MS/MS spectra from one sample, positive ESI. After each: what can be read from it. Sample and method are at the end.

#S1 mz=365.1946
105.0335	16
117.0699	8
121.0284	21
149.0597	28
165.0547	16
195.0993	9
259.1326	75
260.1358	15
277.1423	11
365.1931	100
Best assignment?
Ion formula probably C20H29O6+. This scan alone may not settle the call. (p = 0.82). Observed at 2.8 min.
Peak assignments: 365.1931: C20H29O6+ precursor; 277.1423: C16H21O4+; 259.1326: C16H19O3+; 165.0547: C9H9O3+; 149.0597: C9H9O2+; 121.0284: C7H5O2+; 117.0699: C9H9+; 105.0335: C7H5O+

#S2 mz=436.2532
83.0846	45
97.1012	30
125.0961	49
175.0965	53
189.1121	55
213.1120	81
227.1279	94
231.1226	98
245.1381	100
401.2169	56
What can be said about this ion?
Ion formula probably C20H38NO9+. Observed at 2.9 min.
Peak assignments: 401.2169: C20H33O8+; 245.1381: C12H21O5+; 231.1226: C11H19O5+; 227.1279: C12H19O4+; 213.1120: C11H17O4+; 189.1121: C9H17O4+; 175.0965: C8H15O4+; 125.0961: C8H13O+; 97.1012: C7H13+; 83.0846: C6H11+

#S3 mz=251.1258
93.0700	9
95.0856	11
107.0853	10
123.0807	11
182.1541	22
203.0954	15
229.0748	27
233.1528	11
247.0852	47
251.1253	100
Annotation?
Likely formula C12H20O4 ([M+Na]+, ion C12H20NaO4+). (p = 0.79). Observed at 2.8 min.
Peak assignments: 251.1253: C12H20NaO4+ precursor; 123.0807: C8H11O+; 107.0853: C8H11+; 95.0856: C7H11+; 93.0700: C7H9+

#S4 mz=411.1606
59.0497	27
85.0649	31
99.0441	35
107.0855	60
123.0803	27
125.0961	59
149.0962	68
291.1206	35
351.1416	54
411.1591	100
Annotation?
Neutral losses: C2H4O2 to 351.1416. Small ions: 107.0855 C8H11+, 59.0497 C3H7O+. Candidate ion formulas, none certain: C15H27N2O11+ (100% of fragment height). Observed at 2.9 min.

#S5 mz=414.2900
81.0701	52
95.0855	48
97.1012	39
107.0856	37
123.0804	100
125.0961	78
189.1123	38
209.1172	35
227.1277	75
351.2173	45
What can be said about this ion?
Small ions: 107.0856 C8H11+, 97.1012 C7H13+, 95.0855 C7H11+, 81.0701 C6H9+. Observed at 2.9 min.

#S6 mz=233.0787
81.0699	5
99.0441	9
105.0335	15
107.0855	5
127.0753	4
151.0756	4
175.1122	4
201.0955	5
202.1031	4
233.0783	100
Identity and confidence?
Ion formula probably C11H14NaO4+. (p = 0.60). Observed at 2.9 min.
Peak assignments: 233.0783: C11H14NaO4+ precursor; 151.0756: C9H11O2+; 127.0753: C7H11O2+; 107.0855: C8H11+; 105.0335: C7H5O+; 99.0441: C5H7O2+; 81.0699: C6H9+

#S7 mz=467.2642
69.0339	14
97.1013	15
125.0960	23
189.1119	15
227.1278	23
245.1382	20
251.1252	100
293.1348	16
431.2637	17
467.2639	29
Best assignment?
Small ions: 97.1013 C7H13+. Observed at 2.9 min.

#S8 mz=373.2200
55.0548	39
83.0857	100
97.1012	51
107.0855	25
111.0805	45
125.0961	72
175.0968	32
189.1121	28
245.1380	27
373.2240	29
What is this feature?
Likely formula C19H32O7 ([M+H]+, ion C19H33O7+). (p = 0.71). Observed at 2.8 min.
Peak assignments: 373.2240: C19H33O7+ precursor; 245.1380: C12H21O5+; 189.1121: C9H17O4+; 175.0968: C8H15O4+; 125.0961: C8H13O+; 111.0805: C7H11O+; 107.0855: C8H11+; 97.1012: C7H13+; 83.0857: C6H11+; 55.0548: C4H7+

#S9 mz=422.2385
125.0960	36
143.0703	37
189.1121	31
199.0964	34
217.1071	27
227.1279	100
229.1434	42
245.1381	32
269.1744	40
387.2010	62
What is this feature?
Ion formula probably C19H36NO9+. Observed at 2.8 min.
Peak assignments: 387.2010: C19H31O8+; 269.1744: C15H25O4+; 245.1381: C12H21O5+; 229.1434: C12H21O4+; 227.1279: C12H19O4+; 217.1071: C10H17O5+; 199.0964: C10H15O4+; 189.1121: C9H17O4+; 143.0703: C7H11O3+; 125.0960: C8H13O+

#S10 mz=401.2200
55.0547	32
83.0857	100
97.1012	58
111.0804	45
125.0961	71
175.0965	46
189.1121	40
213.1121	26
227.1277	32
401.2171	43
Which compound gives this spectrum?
Ion formula probably C20H33O8+. (p = 0.70). Observed at 2.9 min.
Peak assignments: 401.2171: C20H33O8+ precursor; 227.1277: C12H19O4+; 213.1121: C11H17O4+; 189.1121: C9H17O4+; 175.0965: C8H15O4+; 125.0961: C8H13O+; 111.0804: C7H11O+; 97.1012: C7H13+; 83.0857: C6H11+; 55.0547: C4H7+

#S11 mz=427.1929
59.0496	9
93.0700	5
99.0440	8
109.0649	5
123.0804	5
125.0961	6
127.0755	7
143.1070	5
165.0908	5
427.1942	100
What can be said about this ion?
Ion formula probably C19H32NaO9+. This ion alone may not settle the call. (p = 0.58). Observed at 2.8 min.
Peak assignments: 427.1942: C19H32NaO9+ precursor; 165.0908: C10H13O2+; 143.1070: C8H15O2+; 127.0755: C7H11O2+; 125.0961: C8H13O+; 123.0804: C8H11O+; 109.0649: C7H9O+; 99.0440: C5H7O2+; 93.0700: C7H9+; 59.0496: C3H7O+

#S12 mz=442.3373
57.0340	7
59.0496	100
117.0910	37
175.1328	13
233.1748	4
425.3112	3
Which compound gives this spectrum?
[M+NH4]+ of C21H44O8, probably PPG (7), CC(O)COC(C)COC(C)COC(C)COC(C)COC(C)COC(C)CO. (p = 0.86). Observed at 2.9 min.
Peak assignments: 175.1328: C9H19O3+; 117.0910: C6H13O2+; 59.0496: C3H7O+; 57.0340: C3H5O+
Chance of each structure for C21H44O8 [M+NH4]+: PPG (7), CC(O)COC(C)COC(C)COC(C)COC(C)COC(C)COC(C)CO (86%); CC(O)COCC(C)OCC(C)OCC(C)OCC(C)OCC(C)OCC(C)O (3%); other (11%)

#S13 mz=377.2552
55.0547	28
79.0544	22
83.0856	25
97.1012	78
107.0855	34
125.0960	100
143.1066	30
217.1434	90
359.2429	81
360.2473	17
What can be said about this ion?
Ion formula probably C19H37O7+. Observed at 2.9 min.
Peak assignments: 359.2429: C19H35O6+; 217.1434: C11H21O4+; 143.1066: C8H15O2+; 125.0960: C8H13O+; 107.0855: C8H11+; 97.1012: C7H13+; 83.0856: C6H11+; 79.0544: C6H7+; 55.0547: C4H7+

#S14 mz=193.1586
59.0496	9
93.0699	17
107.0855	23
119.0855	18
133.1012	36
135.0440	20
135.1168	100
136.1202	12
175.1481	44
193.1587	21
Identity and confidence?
Likely formula C13H20O ([M+H]+, ion C13H21O+). (p = 0.79). Observed at 2.9 min.
Peak assignments: 193.1587: C13H21O+ precursor; 175.1481: C13H19+; 135.1168: C10H15+; 133.1012: C10H13+; 119.0855: C9H11+; 107.0855: C8H11+; 93.0699: C7H9+; 59.0496: C3H7O+
Chance of each structure for C13H20O [M+H]+: Ionone, CC(=O)C=CC1C(C)=CCCC1(C)C (10%); 1-(3-methyl-6-prop-1-en-2-ylcyclohex-2-en-1-yl)propan-2-one, C=C(C)C1CCC(C)=CC1CC(C)=O (5%); pseudoionone, CC(=O)C=CC=C(C)CCC=C(C)C (4%); other (81%)

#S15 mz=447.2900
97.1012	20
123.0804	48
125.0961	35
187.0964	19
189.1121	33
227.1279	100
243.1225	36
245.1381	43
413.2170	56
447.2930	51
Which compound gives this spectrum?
Ion formula probably C21H44NaO8+. This ion alone may not settle the call. (p = 0.51). Observed at 2.9 min.
Peak assignments: 447.2930: C21H44NaO8+ precursor; 245.1381: C12H21O5+; 243.1225: C12H19O5+; 227.1279: C12H19O4+; 189.1121: C9H17O4+; 187.0964: C9H15O4+; 125.0961: C8H13O+; 123.0804: C8H11O+; 97.1012: C7H13+

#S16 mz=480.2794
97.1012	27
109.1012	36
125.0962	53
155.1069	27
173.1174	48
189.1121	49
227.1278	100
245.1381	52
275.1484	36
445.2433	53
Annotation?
Ion formula probably C22H42NO10+. Observed at 2.9 min.
Peak assignments: 445.2433: C22H37O9+; 275.1484: C13H23O6+; 245.1381: C12H21O5+; 227.1278: C12H19O4+; 189.1121: C9H17O4+; 173.1174: C9H17O3+; 155.1069: C9H15O2+; 125.0962: C8H13O+; 109.1012: C8H13+; 97.1012: C7H13+

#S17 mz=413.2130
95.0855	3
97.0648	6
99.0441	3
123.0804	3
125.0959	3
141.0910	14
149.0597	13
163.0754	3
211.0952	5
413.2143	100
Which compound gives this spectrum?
Likely formula C19H34O8 ([M+Na]+, ion C19H34NaO8+). This scan alone may not settle the call. (p = 0.75). Observed at 2.8 min.
Peak assignments: 413.2143: C19H34NaO8+ precursor; 163.0754: C10H11O2+; 149.0597: C9H9O2+; 141.0910: C8H13O2+; 125.0959: C8H13O+; 123.0804: C8H11O+; 99.0441: C5H7O2+; 97.0648: C6H9O+; 95.0855: C7H11+

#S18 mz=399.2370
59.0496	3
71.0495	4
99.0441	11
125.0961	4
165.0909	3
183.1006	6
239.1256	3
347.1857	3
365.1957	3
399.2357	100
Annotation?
Likely formula C19H36O7 ([M+Na]+, ion C19H36NaO7+). This scan alone may not settle the call. (p = 0.73). Observed at 2.8 min.
Peak assignments: 399.2357: C19H36NaO7+ precursor; 239.1256: C11H20NaO4+; 183.1006: C10H15O3+; 165.0909: C10H13O2+; 125.0961: C8H13O+; 99.0441: C5H7O2+; 71.0495: C4H7O+; 59.0496: C3H7O+

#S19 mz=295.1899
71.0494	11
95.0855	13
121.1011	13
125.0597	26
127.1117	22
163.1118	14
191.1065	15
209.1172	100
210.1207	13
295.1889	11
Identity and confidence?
Likely formula C17H26O4 ([M+H]+, ion C17H27O4+). (p = 0.87). Observed at 2.8 min.
Peak assignments: 295.1889: C17H27O4+ precursor; 209.1172: C12H17O3+; 191.1065: C12H15O2+; 163.1118: C11H15O+; 127.1117: C8H15O+; 125.0597: C7H9O2+; 121.1011: C9H13+; 95.0855: C7H11+; 71.0494: C4H7O+

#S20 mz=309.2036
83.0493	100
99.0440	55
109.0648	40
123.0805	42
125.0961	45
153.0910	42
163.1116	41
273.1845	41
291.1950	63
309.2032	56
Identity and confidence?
Candidate ion formulas, none certain: C16H30NaO4+ (90% of fragment height). Observed at 2.8 min.

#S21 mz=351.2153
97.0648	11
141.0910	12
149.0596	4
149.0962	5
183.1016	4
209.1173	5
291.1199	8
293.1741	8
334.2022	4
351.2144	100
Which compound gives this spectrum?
Likely formula C20H30O5 ([M+H]+, ion C20H31O5+). This scan alone may not settle the call. (p = 0.77). Observed at 2.8 min.
Peak assignments: 351.2144: C20H31O5+ precursor; 293.1741: C17H25O4+; 209.1173: C12H17O3+; 183.1016: C10H15O3+; 149.0962: C10H13O+; 149.0596: C9H9O2+; 141.0910: C8H13O2+; 97.0648: C6H9O+

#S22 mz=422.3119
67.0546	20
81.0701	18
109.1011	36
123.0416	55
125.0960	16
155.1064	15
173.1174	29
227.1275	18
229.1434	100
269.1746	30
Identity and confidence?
Likely the lipid MG 18:1;O3 (C21H40O7, [M+NH4]+). (p = 0.70). Observed at 2.8 min.
Peak assignments: 229.1434: C12H21O4+; 227.1275: C12H19O4+; 173.1174: C9H17O3+; 155.1064: C9H15O2+; 125.0960: C8H13O+; 109.1011: C8H13+; 81.0701: C6H9+; 67.0546: C5H7+

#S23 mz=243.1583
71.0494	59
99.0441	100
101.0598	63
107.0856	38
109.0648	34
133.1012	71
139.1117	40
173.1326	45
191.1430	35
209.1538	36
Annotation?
Likely formula C13H22O4 ([M+H]+, ion C13H23O4+). (p = 0.89). Observed at 2.8 min.
Peak assignments: 139.1117: C9H15O+; 133.1012: C10H13+; 109.0648: C7H9O+; 107.0856: C8H11+; 101.0598: C5H9O2+; 99.0441: C5H7O2+; 71.0494: C4H7O+

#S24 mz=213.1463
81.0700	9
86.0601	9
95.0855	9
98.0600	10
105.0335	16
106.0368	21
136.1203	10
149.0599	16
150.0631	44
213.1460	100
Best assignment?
Ion formula probably C10H22NaO3+. This ion alone may not settle the call. Observed at 2.9 min.

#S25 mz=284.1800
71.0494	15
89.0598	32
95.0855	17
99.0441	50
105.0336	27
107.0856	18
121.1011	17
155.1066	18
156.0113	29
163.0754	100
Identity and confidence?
Small ions: 121.1011 C9H13+, 107.0856 C8H11+, 95.0855 C7H11+, 89.0598 C4H9O2+. Observed at 2.9 min.

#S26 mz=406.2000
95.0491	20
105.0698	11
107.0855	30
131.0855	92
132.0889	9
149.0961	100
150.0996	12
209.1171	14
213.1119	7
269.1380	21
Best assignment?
Small ions: 131.0855 C10H11+, 107.0855 C8H11+, 105.0698 C8H9+. Candidate ion formulas, none certain: C17H32N3O6S+ (100% of fragment height). Observed at 2.9 min.

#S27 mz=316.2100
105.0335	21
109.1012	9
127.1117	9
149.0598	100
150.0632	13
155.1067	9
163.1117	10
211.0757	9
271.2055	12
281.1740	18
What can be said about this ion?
Likely formula C16H26O5 ([M+NH4]+, ion C16H30NO5+). (p = 0.76). Observed at 2.8 min.
Peak assignments: 281.1740: C16H25O4+; 163.1117: C11H15O+; 155.1067: C9H15O2+; 149.0598: C9H9O2+; 127.1117: C8H15O+; 109.1012: C8H13+; 105.0335: C7H5O+

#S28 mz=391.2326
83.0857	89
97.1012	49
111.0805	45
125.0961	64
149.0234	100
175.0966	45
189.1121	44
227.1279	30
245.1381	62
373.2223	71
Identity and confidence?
Ion formula probably C19H35O8+. Observed at 2.8 min.
Peak assignments: 373.2223: C19H33O7+; 245.1381: C12H21O5+; 227.1279: C12H19O4+; 189.1121: C9H17O4+; 175.0966: C8H15O4+; 149.0234: C8H5O3+; 125.0961: C8H13O+; 111.0805: C7H11O+; 97.1012: C7H13+; 83.0857: C6H11+

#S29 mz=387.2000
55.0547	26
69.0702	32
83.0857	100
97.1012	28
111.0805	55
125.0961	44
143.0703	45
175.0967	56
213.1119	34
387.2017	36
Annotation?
Likely formula C19H30O8 ([M+H]+, ion C19H31O8+). This scan alone may not settle the call. (p = 0.70). Observed at 2.8 min.
Peak assignments: 387.2017: C19H31O8+ precursor; 213.1119: C11H17O4+; 175.0967: C8H15O4+; 143.0703: C7H11O3+; 125.0961: C8H13O+; 111.0805: C7H11O+; 97.1012: C7H13+; 83.0857: C6H11+; 69.0702: C5H9+; 55.0547: C4H7+

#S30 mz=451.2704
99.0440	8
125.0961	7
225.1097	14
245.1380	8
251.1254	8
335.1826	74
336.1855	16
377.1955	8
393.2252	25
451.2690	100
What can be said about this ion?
Ion formula probably C25H39O7+. This scan alone may not settle the call. Observed at 2.9 min.

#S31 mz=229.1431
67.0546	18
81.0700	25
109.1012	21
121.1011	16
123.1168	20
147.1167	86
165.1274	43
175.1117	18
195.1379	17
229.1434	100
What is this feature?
A weak lead: FA 12:2;O2, C12H20O4, [M+H]+. (p = 0.68). Observed at 2.8 min.
Peak assignments: 229.1434: C12H21O4+ precursor; 175.1117: C12H15O+; 165.1274: C11H17O+; 147.1167: C11H15+; 123.1168: C9H15+; 121.1011: C9H13+; 109.1012: C8H13+; 81.0700: C6H9+; 67.0546: C5H7+

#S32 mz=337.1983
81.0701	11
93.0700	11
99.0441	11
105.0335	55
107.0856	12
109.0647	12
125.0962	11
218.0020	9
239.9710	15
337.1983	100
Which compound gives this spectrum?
Ion formula probably C19H29O5+. This scan alone may not settle the call. (p = 0.62). Observed at 2.9 min.
Peak assignments: 337.1983: C19H29O5+ precursor; 125.0962: C8H13O+; 109.0647: C7H9O+; 107.0856: C8H11+; 105.0335: C7H5O+; 99.0441: C5H7O2+; 93.0700: C7H9+; 81.0701: C6H9+

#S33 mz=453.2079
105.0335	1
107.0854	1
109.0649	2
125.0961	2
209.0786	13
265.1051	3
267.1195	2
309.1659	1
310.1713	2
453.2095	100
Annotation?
Likely formula C21H34O9 ([M+Na]+, ion C21H34NaO9+). (p = 0.85). Observed at 2.9 min.
Peak assignments: 453.2095: C21H34NaO9+ precursor; 309.1659: C15H26NaO5+; 267.1195: C12H20NaO5+; 265.1051: C12H18NaO5+; 209.0786: C9H14NaO4+; 125.0961: C8H13O+; 109.0649: C7H9O+; 107.0854: C8H11+; 105.0335: C7H5O+

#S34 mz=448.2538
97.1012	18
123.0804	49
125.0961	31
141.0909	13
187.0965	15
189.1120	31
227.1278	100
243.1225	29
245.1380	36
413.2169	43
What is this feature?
Ion formula probably C21H38NO9+. Observed at 2.9 min.
Peak assignments: 413.2169: C21H33O8+; 245.1380: C12H21O5+; 243.1225: C12H19O5+; 227.1278: C12H19O4+; 189.1120: C9H17O4+; 187.0965: C9H15O4+; 141.0909: C8H13O2+; 125.0961: C8H13O+; 123.0804: C8H11O+; 97.1012: C7H13+

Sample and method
Species: Homo sapiens
Instrument: Q Exactive
Extract: ethanol-water (9:1)
Method: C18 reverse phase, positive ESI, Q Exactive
Time: day 14
Material: oral cavity swab
